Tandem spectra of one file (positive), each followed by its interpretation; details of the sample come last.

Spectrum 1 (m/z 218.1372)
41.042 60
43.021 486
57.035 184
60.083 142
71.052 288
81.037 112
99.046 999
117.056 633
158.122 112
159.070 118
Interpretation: C10H20NO4+; most likely C10H20NO4 as [M]+. No structure assigned. RT = 304 s.
Structure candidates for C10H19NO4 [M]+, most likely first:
  [(3S)-3-acetyloxy-4-carboxybutyl]-trimethylazanium, CC(=O)OC(CC[N+](C)(C)C)CC(=O)[O-] 0.10
  other 0.90
Assigned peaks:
  m/z 57.035 C3H5O+
  m/z 60.083 C3H10N+
  m/z 99.046 C5H7O2+
  m/z 117.056 C5H9O3+

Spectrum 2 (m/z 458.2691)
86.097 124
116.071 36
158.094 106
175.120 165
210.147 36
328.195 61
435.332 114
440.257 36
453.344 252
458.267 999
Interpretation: Small ions: 116.071 C5H10NO2+, 86.097 C5H12N+. RT = 304 s

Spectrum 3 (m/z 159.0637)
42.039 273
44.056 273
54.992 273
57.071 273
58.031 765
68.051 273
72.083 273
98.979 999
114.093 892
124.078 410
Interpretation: Small ions: 68.051 C4H6N+, 57.071 C4H9+. RT = 305 s

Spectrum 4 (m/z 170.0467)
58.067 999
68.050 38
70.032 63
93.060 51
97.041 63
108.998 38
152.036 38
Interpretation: Unknown. RT = 305 s

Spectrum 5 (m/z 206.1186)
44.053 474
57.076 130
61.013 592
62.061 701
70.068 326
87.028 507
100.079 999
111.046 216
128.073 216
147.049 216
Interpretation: Tentative composition C12H16NO2+. The call may need more than this one scan. Much of the strong signal is not assigned to this ion. RT = 305 s

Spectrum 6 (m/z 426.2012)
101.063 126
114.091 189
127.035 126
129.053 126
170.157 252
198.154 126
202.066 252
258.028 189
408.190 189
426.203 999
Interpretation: Small ions: 170.157 C10H20NO+. Candidate ion formulas, none certain: C24H26F2N3O2+ (score 0.27, explains 88%). RT = 305 s

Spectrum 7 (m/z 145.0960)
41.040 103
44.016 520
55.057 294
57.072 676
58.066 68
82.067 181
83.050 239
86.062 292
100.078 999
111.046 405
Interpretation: Tentatively Adipamide, NC(=O)CCCCC(N)=O or a related isomer (C6H12N2O2, [M+H]+). Much of the strong signal is not assigned to this ion. RT = 305 s

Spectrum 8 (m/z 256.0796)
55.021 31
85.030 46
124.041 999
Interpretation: [M]+ of C11H14NO6, probably ribosylnicotinic acid, O=C([O-])c1ccc[n+](C2OC(CO)C(O)C2O)c1. RT = 305 s.
Structure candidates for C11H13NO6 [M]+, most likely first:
  ribosylnicotinic acid, O=C([O-])c1ccc[n+](C2OC(CO)C(O)C2O)c1 0.82
  other 0.18
Assigned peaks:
  m/z 85.030 C4H5O2+
  m/z 124.041 C6H6NO2+

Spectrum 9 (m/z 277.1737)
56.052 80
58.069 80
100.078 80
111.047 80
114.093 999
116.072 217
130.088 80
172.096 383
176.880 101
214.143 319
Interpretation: Tentative composition C12H25N2O5+. Another ion of the same compound would help confirm this. RT = 305 s.
Assigned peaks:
  m/z 100.078 C5H10NO+
  m/z 114.093 C6H12NO+
  m/z 116.072 C5H10NO2+
  m/z 130.088 C6H12NO2+

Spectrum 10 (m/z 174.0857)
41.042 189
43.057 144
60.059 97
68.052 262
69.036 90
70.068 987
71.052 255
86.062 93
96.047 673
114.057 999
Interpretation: No annotation. RT = 306 s

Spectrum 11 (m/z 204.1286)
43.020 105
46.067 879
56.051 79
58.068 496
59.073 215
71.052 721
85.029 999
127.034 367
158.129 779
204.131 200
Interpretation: Small ions: 56.051 C3H6N+. RT = 306 s

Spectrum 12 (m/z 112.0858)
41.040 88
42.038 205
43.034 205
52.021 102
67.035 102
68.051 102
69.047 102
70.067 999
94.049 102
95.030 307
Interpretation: Unassigned. RT = 307 s

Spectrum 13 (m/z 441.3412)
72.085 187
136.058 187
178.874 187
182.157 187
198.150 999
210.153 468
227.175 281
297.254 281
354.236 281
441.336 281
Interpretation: C23H45N4O4+; most likely C23H44N4O4 as [M+H]+. No structure assigned. This scan alone may not settle the call. RT = 307 s.
Assigned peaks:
  m/z 182.157 C11H20NO+
  m/z 198.150 C11H20NO2+
  m/z 227.175 C12H23N2O2+
  m/z 297.254 C17H33N2O2+

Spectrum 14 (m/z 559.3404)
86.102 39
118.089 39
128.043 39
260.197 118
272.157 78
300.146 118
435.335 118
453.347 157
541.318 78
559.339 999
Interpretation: Small ions: 118.089 C5H12NO2+. RT = 307 s

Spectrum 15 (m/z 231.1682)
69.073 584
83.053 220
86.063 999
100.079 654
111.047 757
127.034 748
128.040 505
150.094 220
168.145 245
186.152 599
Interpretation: Tentative composition C11H23N2O3+. The call may need more than this one scan. Much of the strong signal is not assigned to this ion. RT = 307 s

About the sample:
Organism or sample type: Haliotis discus hannai
Acquired on: ABI Sciex 5600 TripleTOF
Method: positive ion mode, HILIC
Acclimation: 30 °C for 62 days
Material: hepatopancreas
Treatment: 31 °C acute heat for 3 hours
Run details: heat exposure: group H exposure to 31°C for 3hours; chromatography: HILIC; Acquity UPLC BEH Amide (100 x 2.1mm, 1.7µm)
Title: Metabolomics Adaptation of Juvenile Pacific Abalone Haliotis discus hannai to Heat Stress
